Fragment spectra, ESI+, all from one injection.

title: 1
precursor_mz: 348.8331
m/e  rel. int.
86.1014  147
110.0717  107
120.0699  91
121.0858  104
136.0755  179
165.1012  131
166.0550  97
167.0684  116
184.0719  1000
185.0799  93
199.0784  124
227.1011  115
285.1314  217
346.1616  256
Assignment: Small ions: 121.0858 C5H13O3+. Observed at 2.6 min.

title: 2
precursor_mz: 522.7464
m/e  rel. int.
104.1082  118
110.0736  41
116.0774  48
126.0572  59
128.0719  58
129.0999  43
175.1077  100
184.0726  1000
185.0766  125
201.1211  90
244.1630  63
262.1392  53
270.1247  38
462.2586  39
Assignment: Small ions: 128.0719 C6H10NO2+, 104.1082 C5H14NO+. Observed at 2.6 min.

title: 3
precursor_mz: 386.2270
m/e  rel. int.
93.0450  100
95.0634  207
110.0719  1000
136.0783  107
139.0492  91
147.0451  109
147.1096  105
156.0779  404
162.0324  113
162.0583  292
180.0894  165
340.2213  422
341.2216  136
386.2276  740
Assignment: Unknown. Observed at 2.8 min.

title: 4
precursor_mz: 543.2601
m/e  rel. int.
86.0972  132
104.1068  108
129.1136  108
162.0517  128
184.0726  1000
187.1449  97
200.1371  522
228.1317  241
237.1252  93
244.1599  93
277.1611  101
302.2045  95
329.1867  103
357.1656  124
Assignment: Small ions: 104.1068 C5H14NO+, 86.0972 C5H12N+. Observed at 2.9 min.

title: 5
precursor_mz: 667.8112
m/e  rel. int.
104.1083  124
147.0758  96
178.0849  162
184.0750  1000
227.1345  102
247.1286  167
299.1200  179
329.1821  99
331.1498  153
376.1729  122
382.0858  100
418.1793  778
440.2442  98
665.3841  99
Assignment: Small ions: 147.0758 C5H11N2O3+, 104.1083 C5H14NO+. Observed at 2.9 min.

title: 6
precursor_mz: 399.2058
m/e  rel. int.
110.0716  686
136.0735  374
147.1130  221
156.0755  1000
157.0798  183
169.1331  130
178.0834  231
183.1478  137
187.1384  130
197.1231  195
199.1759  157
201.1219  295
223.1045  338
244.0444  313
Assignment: No annotation. Observed at 2.9 min.

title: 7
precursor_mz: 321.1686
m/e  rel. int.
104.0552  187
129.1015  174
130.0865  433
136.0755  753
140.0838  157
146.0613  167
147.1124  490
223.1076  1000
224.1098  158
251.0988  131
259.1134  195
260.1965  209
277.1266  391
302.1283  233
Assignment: Small ions: 147.1124 C6H15N2O2+. Observed at 3.0 min.

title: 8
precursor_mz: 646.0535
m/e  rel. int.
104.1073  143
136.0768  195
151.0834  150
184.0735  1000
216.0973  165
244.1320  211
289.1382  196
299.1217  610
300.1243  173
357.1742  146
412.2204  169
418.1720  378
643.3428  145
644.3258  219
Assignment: Small ions: 136.0768 C8H10NO+, 104.1073 C5H14NO+. Often a marker: 136.0768 (tyrosine immonium); isomers are possible. Observed at 3.0 min.

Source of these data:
Species: Mus musculus
Acquired on: maXis 4G
Sample: material: feces; treatment: glycocholic acid gavage; extract: methanol-water (7:3)
Project: Bile acids gavage experiment
Repository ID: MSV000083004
